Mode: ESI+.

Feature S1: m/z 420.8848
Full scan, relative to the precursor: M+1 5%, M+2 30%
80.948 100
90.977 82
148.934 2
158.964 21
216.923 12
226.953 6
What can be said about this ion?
Reads as inorganic or metal-containing ion. Elutes at 8.2 min. CE 50.

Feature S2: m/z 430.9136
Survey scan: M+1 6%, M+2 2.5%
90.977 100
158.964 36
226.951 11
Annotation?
Probably not a sample metabolite as such: salt cluster ion, C6H6O12Na7+. Elutes at 8.2 min. CE 50.

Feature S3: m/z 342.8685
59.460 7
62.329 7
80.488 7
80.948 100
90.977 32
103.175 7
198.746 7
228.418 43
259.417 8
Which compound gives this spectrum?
Reads as inorganic or metal-containing ion. Elutes at 8.3 min. CE 50.

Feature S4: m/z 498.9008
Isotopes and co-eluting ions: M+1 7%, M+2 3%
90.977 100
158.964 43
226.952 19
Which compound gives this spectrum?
Probably not a sample metabolite as such: salt cluster ion, C7H3O10F6Na6+. Elutes at 8.2 min. CE 50.

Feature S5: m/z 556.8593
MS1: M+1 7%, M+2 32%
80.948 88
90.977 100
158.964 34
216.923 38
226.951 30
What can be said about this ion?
Reads as inorganic or metal-containing ion. Elutes at 8.3 min. CE 50.

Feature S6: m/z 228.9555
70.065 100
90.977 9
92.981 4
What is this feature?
Reads as inorganic or metal-containing ion. A better scan would help confirm this. The spectrum may be mixed. Elutes at 8.3 min. CE 50.

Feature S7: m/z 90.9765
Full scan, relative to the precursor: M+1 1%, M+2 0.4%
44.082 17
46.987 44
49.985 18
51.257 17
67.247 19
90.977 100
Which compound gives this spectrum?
Reads as inorganic or metal-containing ion. A better scan would help confirm this. Elutes at 8.2 min. CE 50.

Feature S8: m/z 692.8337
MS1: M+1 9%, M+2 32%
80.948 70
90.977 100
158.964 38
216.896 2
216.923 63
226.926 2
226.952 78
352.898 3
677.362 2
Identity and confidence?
Reads as inorganic or metal-containing ion. Elutes at 8.3 min. CE 50.

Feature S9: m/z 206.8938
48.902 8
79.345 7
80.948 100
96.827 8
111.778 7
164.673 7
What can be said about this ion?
Probably not a sample metabolite as such: salt cluster ion, CHO2Cl2Na4+. A better scan would help confirm this. Elutes at 8.2 min. CE 50.

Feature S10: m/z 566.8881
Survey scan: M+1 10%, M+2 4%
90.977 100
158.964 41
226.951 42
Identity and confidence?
Reads as inorganic or metal-containing ion. Elutes at 8.3 min. CE 50.

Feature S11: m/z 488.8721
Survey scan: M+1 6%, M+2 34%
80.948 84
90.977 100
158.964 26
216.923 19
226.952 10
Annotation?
Reads as inorganic or metal-containing ion. Elutes at 8.2 min. CE 50.

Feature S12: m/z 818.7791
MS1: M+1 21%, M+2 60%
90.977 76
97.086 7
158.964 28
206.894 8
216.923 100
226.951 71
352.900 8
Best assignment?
Probably not a sample metabolite as such: salt cluster ion, C10H10O20Cl2Na13+. Elutes at 8.3 min. CE 50.

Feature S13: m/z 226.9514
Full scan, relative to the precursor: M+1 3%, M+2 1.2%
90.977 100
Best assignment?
Probably not a sample metabolite as such: salt cluster ion, C3HO4F3Na3+. Elutes at 8.2 min. CE 50.

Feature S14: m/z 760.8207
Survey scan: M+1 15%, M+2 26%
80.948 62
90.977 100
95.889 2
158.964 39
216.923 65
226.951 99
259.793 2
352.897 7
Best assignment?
Probably not a sample metabolite as such: salt cluster ion, C10H10O20ClNa12+. Elutes at 8.3 min. CE 50.

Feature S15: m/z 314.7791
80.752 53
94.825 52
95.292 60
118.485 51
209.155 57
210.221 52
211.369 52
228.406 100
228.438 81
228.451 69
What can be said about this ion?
Reads as inorganic or metal-containing ion. A better scan would help confirm this. Elutes at 8.2 min. CE 50.

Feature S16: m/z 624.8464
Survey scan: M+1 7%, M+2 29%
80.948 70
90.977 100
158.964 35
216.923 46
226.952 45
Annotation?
Reads as inorganic or metal-containing ion. Elutes at 8.3 min. CE 50.

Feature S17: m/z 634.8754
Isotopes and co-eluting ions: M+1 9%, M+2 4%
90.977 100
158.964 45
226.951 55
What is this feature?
Reads as inorganic or metal-containing ion. Elutes at 8.3 min. CE 50.

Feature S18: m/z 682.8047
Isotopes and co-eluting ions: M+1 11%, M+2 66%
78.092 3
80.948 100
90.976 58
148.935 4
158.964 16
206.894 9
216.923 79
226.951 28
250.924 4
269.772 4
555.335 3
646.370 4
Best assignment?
Reads as inorganic or metal-containing ion. Elutes at 8.3 min. CE 50.

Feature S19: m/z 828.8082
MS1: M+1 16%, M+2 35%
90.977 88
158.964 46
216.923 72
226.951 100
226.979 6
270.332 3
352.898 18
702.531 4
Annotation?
Probably not a sample metabolite as such: salt cluster ion, C11H11O22ClNa13+. Elutes at 8.3 min. CE 50.

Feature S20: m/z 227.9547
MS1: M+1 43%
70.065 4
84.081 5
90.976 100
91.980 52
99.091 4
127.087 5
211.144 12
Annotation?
Unassigned. Elutes at 8.3 min. CE 50.

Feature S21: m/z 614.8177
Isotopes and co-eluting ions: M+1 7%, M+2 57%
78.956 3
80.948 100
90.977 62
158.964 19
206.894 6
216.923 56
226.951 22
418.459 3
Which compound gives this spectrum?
Reads as inorganic or metal-containing ion. Elutes at 8.3 min. CE 50.

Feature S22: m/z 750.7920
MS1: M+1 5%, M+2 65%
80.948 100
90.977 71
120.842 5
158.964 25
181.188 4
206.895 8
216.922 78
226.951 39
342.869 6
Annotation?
Probably not a sample metabolite as such: salt cluster ion, C9H9O18Cl2Na12+. Elutes at 8.3 min. CE 50.

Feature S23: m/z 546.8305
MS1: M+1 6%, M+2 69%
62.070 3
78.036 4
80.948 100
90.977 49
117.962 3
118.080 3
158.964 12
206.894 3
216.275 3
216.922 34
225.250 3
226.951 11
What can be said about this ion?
Reads as inorganic or metal-containing ion. Elutes at 8.3 min. CE 50.

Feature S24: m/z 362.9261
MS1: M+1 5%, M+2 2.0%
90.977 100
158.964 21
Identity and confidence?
Reads as inorganic or metal-containing ion. Elutes at 8.2 min. CE 50.

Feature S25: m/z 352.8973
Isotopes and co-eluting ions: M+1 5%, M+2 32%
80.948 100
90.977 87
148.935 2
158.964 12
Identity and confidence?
Reads as inorganic or metal-containing ion. Elutes at 8.3 min. CE 50.

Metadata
Acquired on: Thermo Orbitrap Exploris 240
Run type: pooled QC
This injection: material: Bacterial cells
Title: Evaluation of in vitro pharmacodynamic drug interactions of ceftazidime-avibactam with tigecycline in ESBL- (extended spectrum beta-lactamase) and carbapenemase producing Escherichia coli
